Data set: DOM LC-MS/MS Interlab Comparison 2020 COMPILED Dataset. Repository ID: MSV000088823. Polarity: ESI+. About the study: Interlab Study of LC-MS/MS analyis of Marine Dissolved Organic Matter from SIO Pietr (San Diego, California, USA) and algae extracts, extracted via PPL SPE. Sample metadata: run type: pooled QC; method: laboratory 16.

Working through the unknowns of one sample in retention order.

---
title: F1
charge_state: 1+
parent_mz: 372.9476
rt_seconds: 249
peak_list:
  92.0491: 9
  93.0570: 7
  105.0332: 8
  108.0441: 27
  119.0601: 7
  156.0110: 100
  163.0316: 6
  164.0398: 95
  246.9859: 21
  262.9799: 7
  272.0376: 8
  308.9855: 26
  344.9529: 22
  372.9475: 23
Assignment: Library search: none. No confident formula. Neutral losses: CO to 344.9529.

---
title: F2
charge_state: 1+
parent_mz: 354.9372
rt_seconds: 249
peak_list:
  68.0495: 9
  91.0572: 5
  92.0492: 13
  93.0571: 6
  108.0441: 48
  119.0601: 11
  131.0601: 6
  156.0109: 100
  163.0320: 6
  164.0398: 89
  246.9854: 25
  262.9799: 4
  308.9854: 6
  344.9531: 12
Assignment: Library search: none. No confident formula.

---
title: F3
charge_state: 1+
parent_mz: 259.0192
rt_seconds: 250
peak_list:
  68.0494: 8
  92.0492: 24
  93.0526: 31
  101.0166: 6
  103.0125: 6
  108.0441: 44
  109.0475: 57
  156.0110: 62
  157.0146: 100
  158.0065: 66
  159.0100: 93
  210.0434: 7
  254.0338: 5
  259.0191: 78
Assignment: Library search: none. No confident formula.

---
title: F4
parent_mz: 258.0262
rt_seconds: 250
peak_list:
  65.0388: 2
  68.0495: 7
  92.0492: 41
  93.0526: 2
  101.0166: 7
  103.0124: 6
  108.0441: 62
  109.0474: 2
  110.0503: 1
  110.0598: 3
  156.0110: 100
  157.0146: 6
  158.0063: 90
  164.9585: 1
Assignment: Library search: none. No confident formula.

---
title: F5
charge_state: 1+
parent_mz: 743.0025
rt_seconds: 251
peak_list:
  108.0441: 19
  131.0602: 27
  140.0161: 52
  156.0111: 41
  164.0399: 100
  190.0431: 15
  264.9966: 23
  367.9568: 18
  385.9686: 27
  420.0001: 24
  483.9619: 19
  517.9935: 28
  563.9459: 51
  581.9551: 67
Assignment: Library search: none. No confident formula.

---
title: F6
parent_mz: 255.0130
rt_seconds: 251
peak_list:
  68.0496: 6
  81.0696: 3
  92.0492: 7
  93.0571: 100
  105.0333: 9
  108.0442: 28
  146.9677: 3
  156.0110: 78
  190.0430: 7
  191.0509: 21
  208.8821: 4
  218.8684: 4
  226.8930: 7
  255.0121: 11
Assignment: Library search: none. No confident formula.

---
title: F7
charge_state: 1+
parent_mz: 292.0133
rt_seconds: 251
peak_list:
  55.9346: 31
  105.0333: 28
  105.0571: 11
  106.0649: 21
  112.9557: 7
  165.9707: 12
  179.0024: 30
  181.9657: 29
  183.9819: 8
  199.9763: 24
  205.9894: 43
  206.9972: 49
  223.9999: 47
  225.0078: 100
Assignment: Likely iron adduct ion: FeC11H12N2O4+.

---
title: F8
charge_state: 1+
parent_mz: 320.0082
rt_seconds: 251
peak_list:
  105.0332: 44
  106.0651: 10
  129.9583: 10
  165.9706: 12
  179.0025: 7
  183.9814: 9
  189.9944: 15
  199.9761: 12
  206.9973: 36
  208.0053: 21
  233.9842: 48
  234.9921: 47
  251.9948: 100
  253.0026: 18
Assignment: Likely iron adduct ion: FeC12H12N2O5+.

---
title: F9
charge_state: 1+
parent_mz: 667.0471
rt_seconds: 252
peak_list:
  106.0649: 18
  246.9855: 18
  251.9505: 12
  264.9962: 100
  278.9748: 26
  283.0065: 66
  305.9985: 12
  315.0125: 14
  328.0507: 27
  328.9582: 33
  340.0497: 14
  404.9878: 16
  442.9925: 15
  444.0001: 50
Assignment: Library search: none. No confident formula.

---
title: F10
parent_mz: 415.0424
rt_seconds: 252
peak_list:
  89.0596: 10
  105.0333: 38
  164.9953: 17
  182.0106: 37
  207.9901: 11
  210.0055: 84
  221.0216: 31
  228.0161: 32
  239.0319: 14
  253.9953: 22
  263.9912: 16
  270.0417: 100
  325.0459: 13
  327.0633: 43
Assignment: Likely iron adduct ion: FeC14H19N2O9+.

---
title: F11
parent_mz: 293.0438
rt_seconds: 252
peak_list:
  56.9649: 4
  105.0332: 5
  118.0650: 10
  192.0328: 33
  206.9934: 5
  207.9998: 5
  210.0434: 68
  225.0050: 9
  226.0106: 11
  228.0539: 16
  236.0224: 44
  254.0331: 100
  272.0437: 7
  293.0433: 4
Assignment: Likely calcium adduct ion: CaC11H13N2O5+.

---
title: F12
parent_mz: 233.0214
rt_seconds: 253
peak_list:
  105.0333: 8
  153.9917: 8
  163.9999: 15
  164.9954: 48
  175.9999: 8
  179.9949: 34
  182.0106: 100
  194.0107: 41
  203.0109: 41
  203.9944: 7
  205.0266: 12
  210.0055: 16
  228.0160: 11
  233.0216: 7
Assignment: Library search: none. No confident formula. Neutral losses: CO to 205.0266, CH2O to 203.0109.

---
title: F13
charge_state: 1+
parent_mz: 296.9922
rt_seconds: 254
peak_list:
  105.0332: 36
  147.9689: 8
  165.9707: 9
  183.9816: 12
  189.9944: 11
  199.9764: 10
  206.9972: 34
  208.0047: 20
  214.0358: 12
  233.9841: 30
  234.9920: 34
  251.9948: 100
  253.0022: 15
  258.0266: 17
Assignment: Likely iron adduct ion: FeC10H11NO6+.

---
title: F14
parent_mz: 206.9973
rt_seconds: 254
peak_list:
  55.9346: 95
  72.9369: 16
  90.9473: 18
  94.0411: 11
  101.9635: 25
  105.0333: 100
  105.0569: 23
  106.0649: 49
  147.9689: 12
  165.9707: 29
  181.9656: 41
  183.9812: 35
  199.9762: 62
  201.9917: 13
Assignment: Reads as inorganic or metal-containing ion.

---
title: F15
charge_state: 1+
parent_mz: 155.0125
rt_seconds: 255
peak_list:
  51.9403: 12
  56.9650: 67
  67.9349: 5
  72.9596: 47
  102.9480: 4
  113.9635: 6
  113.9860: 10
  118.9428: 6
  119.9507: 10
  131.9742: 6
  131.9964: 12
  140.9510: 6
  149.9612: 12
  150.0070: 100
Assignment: Likely calcium adduct ion: CaC4H7N2O2+.

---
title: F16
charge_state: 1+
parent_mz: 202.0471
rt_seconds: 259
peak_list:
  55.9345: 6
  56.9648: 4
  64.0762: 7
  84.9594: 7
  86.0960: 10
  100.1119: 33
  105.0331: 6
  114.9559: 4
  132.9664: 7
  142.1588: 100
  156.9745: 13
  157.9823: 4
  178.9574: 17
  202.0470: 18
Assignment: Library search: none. No confident formula.

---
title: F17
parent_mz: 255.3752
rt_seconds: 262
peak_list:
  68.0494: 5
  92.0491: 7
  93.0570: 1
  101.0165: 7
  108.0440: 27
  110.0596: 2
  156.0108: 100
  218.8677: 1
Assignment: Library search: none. No confident formula.

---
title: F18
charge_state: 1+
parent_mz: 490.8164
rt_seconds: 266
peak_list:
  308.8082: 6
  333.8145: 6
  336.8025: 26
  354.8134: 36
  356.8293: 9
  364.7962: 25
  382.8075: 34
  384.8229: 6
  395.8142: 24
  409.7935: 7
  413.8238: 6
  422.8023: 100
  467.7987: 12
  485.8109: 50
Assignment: Reads as inorganic or metal-containing ion.

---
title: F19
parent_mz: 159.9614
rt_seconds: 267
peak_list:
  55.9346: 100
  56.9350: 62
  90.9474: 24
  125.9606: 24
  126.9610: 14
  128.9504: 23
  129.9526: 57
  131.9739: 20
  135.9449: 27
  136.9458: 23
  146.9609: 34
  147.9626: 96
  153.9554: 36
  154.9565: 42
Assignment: Reads as inorganic or metal-containing ion.

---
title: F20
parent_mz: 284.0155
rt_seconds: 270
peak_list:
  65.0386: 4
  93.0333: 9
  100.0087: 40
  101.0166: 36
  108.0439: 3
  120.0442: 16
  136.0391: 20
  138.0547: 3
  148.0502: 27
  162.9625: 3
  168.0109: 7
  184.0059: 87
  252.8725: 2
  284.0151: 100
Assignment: Tentatively N-[4-(1,3-thiazol-2-ylsulfamoyl)phenyl]formamide, O=CNc1ccc(S(=O)(=O)Nc2nccs2)cc1 or a related isomer (C10H9N3O3S2, [M+H]+). Likely class: Benzene and substituted derivatives.
Chance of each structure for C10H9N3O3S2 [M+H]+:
- N-[4-(1,3-thiazol-2-ylsulfamoyl)phenyl]formamide, O=CNc1ccc(S(=O)(=O)Nc2nccs2)cc1, p=0.44
- none of these, p=0.56
Assigned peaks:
- 284.0151 = C10H10N3O3S2+ precursor
- 184.0059 = C7H6NO3S+
- 168.0109 = C7H6NO2S+
- 148.0502 = C7H6N3O+
- 136.0391 = C7H6NO2+
- 120.0442 = C7H6NO+
- 101.0166 = C3H5N2S+
- 93.0333 = C6H5O+
- 65.0386 = C5H5+

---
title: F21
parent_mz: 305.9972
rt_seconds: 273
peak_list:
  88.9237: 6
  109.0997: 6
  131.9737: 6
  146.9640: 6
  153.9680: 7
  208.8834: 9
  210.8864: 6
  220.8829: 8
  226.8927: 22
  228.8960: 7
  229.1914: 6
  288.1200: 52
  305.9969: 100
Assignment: The ion is C10H9N3NaO3S2+. Another ion of the same compound would help confirm this.

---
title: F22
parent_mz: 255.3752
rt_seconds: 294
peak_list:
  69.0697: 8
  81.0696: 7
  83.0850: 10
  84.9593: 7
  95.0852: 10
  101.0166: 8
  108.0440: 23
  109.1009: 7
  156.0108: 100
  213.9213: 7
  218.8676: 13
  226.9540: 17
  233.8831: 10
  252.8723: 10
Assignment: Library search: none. No confident formula.

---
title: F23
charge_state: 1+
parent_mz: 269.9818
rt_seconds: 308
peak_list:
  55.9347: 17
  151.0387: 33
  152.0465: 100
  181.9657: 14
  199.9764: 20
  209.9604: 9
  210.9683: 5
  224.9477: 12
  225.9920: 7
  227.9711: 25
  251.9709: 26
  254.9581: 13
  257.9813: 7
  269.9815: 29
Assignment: Reads as inorganic or metal-containing ion.

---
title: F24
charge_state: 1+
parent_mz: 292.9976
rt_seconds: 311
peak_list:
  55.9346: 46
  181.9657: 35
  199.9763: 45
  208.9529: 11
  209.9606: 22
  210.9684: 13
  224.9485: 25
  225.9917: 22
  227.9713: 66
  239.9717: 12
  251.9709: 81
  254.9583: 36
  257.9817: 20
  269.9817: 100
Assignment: Reads as inorganic or metal-containing ion.

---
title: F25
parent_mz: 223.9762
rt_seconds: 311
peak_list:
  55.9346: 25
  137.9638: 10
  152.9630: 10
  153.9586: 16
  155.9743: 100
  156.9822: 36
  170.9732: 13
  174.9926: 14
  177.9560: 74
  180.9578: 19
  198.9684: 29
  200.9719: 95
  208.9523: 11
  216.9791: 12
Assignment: Reads as inorganic or metal-containing ion.

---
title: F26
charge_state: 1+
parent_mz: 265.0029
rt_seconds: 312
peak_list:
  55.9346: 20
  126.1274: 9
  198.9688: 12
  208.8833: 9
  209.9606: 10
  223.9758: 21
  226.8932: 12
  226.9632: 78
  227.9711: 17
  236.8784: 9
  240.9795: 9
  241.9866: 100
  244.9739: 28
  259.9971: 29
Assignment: Reads as inorganic or metal-containing ion.

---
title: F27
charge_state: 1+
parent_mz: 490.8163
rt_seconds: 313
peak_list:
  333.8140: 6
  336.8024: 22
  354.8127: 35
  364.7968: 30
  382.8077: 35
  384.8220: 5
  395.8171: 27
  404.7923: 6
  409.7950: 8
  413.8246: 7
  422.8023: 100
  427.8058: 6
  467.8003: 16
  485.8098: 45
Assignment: Reads as inorganic or metal-containing ion.

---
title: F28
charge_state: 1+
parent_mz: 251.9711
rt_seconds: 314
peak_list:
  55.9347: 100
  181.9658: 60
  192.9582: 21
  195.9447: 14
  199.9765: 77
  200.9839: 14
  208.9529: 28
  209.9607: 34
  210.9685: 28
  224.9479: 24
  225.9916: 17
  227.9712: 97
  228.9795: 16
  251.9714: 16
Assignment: Reads as inorganic or metal-containing ion.

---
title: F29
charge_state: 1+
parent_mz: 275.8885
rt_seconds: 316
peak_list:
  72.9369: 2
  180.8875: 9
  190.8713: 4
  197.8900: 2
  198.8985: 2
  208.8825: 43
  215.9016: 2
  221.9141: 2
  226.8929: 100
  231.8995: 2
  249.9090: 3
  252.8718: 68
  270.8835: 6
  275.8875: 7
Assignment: Reads as inorganic or metal-containing ion.
